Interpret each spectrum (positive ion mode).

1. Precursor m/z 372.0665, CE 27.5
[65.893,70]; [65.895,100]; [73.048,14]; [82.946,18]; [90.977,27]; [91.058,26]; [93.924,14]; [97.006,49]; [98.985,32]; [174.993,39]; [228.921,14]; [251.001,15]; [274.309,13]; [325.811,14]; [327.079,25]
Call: Reads as inorganic or metal-containing ion. This scan alone may not settle the call. Estimated probability 0.78. The spectrum may be mixed. Elutes at 214 s.

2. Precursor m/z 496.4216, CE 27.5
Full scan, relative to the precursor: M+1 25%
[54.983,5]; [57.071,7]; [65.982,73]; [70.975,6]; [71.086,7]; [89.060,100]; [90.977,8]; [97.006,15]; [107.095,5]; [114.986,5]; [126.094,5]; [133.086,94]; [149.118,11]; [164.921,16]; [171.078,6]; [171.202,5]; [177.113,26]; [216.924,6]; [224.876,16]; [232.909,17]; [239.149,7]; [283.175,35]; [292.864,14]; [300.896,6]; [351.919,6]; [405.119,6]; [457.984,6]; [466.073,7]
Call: C26H58NO7+; most likely C26H54O7 as [M+NH4]+. No structure assigned. Estimated probability 0.89. Elutes at 215 s.
Peaks: 57.071 = C4H9+; 71.086 = C5H11+; 149.118 = C7H17O3+; 239.149 = C10H23O6+; 283.175 = C12H27O7+
Candidates for C26H54O7 [M+NH4]+, with the chance of each: 0.30 3,6,9,12,15,18-Hexaoxadotriacontan-1-ol, CCCCCCCCCCCCCCOCCOCCOCCOCCOCCOCCO; 0.05 CCCCCCCCCCCCC(C)OCCOCCOCCOCCOCCOCCO (in silico); 0.65 none of these

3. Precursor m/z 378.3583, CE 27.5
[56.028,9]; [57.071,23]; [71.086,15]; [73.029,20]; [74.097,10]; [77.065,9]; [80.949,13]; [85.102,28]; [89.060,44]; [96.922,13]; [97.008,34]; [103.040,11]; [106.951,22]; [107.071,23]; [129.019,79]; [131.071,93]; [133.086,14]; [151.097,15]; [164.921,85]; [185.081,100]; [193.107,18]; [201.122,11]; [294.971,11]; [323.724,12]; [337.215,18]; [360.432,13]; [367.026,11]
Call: Best ion formula, uncertain: C21H48NO4+. The spectrum may be mixed. Elutes at 215 s.

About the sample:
Organism or sample type: Homo sapiens
MS platform: Thermo Q Exactive Orbitrap
Method: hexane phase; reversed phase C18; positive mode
Time: day 6
Extract: hexane phase
Material: Adipocyte spheroids
Treatment: adipogenic differentiation cocktail
Strain: TERT-hWA
Dataset: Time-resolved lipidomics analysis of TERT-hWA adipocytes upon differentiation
